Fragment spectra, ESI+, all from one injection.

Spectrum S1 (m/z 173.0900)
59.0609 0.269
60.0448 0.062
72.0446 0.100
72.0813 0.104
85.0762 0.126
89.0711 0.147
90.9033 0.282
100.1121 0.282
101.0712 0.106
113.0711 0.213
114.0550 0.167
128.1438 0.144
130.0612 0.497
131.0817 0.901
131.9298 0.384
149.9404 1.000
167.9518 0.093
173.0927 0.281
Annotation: C7H13N2O3+; most likely C7H12N2O3 as [M+H]+. No structure assigned. Retention time: 350 s.

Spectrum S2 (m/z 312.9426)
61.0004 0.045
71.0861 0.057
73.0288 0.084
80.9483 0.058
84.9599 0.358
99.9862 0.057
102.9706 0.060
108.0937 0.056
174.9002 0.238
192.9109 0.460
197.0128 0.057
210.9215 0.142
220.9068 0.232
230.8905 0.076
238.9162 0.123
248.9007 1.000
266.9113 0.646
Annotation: Likely inorganic or metal-containing ion. Retention time: 453 s.

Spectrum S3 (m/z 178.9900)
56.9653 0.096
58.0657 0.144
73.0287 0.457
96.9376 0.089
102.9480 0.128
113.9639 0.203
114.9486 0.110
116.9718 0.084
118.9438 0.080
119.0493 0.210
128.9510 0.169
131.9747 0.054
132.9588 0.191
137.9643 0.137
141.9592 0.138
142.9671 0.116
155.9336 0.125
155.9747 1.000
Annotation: Reads as iron adduct ion (FeC6H7N2O+). Retention time: 373 s.

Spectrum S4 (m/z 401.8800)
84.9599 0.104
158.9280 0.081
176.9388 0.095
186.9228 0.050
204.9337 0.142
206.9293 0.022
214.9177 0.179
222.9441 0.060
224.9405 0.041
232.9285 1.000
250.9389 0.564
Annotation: Likely inorganic or metal-containing ion. Retention time: 209 s.

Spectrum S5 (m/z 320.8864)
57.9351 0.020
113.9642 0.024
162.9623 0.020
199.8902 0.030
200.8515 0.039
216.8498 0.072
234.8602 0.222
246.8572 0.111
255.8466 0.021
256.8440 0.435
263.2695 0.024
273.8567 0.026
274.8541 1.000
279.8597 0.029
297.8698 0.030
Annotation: Likely inorganic or metal-containing ion. Retention time: 195 s.

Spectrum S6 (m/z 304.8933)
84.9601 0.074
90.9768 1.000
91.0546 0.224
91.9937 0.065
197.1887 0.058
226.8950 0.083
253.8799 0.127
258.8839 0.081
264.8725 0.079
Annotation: Likely inorganic or metal-containing ion. Retention time: 192 s.

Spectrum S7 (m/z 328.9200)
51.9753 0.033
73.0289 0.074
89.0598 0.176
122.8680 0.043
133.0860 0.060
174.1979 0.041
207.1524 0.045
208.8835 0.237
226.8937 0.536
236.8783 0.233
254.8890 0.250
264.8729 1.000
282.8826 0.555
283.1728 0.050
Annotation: Likely inorganic or metal-containing ion. Retention time: 422 s.

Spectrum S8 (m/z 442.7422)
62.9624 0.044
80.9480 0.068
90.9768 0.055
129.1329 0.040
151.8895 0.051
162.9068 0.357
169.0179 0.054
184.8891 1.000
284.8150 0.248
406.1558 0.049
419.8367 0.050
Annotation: Likely inorganic or metal-containing ion. Retention time: 353 s.

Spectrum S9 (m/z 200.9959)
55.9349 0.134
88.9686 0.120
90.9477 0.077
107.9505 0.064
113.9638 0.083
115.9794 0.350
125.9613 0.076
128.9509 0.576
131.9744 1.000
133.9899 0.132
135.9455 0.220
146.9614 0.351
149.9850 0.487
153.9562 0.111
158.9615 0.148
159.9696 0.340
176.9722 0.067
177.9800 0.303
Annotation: Likely inorganic or metal-containing ion. Retention time: 197 s.

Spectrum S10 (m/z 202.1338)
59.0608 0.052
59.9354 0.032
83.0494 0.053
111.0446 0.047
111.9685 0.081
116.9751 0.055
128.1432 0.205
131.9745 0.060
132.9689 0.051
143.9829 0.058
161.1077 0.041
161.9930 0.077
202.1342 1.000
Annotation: Best ion formula, uncertain: C12H16N3+. This spectrum alone may not be enough to confirm it. Retention time: 351 s.

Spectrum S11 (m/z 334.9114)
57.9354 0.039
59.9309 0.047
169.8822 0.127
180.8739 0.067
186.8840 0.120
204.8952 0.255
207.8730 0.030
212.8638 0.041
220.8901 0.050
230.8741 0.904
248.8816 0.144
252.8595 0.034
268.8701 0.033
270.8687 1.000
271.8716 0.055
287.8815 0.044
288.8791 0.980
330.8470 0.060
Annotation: Likely inorganic or metal-containing ion. Retention time: 384 s.

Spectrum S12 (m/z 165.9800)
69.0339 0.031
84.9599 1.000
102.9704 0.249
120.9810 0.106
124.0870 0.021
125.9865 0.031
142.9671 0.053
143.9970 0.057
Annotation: Likely inorganic or metal-containing ion. Retention time: 230 s.

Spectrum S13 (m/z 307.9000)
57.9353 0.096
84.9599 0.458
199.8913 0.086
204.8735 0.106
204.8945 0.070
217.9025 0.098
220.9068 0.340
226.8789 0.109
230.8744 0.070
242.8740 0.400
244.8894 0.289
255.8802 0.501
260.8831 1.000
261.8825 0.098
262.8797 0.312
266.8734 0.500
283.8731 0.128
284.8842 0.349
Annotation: Likely inorganic or metal-containing ion. Retention time: 386 s.

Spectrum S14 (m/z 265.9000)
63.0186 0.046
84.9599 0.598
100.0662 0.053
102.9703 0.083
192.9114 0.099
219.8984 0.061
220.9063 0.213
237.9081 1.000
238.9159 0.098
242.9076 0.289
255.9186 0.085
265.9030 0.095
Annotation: Likely inorganic or metal-containing ion. Retention time: 214 s.

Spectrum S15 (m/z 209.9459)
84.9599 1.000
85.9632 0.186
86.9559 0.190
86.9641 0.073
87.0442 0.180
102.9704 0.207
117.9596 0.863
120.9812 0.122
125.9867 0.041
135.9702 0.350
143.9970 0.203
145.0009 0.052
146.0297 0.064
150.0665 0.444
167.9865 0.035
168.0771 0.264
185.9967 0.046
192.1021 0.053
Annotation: Likely inorganic or metal-containing ion. Retention time: 207 s.

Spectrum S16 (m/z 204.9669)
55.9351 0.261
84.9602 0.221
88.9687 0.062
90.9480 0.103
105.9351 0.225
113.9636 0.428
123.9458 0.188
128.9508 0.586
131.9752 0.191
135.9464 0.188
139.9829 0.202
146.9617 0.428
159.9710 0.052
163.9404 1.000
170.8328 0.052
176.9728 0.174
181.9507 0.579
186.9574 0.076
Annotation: Likely inorganic or metal-containing ion. Retention time: 405 s.

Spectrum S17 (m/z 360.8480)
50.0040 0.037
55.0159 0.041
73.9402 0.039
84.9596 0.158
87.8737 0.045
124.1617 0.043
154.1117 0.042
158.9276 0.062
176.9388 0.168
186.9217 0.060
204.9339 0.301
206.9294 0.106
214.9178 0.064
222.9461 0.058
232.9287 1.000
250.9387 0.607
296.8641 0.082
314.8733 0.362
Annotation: Likely inorganic or metal-containing ion. Retention time: 218 s.

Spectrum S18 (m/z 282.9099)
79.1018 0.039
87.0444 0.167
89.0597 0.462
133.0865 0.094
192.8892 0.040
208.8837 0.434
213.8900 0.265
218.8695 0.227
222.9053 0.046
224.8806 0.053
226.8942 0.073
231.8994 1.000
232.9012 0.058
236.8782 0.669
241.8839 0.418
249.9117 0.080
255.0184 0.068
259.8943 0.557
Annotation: Likely inorganic or metal-containing ion. Retention time: 378 s.

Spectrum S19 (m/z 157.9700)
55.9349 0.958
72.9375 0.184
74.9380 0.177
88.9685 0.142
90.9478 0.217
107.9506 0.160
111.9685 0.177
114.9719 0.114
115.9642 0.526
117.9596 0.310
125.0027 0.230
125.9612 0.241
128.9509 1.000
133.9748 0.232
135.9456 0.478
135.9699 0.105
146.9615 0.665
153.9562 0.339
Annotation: Likely inorganic or metal-containing ion. Retention time: 199 s.

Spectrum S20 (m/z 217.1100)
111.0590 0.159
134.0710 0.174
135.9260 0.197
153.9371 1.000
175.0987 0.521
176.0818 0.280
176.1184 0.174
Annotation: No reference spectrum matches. No confident formula. Mass differences fit C2H2O to 175.0987. Retention time: 345 s.

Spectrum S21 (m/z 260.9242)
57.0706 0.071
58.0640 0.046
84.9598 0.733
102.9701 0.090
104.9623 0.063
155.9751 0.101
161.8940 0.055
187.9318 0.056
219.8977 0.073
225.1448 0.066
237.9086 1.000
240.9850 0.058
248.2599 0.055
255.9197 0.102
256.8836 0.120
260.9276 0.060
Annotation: Likely inorganic or metal-containing ion. Retention time: 425 s.

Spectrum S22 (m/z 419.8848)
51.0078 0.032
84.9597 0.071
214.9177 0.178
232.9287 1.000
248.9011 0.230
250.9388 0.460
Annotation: Likely inorganic or metal-containing ion. Retention time: 212 s.

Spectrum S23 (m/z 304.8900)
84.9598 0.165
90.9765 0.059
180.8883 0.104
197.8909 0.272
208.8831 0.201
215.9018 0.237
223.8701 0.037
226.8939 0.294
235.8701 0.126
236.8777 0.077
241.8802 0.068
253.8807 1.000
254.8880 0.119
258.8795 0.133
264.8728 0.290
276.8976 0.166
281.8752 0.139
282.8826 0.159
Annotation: Likely inorganic or metal-containing ion. Retention time: 401 s.

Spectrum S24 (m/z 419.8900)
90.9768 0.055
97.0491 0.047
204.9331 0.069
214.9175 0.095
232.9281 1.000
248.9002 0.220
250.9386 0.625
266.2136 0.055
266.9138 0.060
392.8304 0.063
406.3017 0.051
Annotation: Likely inorganic or metal-containing ion. Retention time: 394 s.

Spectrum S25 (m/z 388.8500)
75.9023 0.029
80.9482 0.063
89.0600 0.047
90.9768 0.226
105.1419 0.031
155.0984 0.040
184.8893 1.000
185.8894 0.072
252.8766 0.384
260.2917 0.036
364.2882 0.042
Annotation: Likely inorganic or metal-containing ion. Retention time: 356 s.

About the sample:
Mass spectrometer: Q Exactive
Method: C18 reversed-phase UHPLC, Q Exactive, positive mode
Run type: blank
Project: EMP 500 Metabolomics
Tags: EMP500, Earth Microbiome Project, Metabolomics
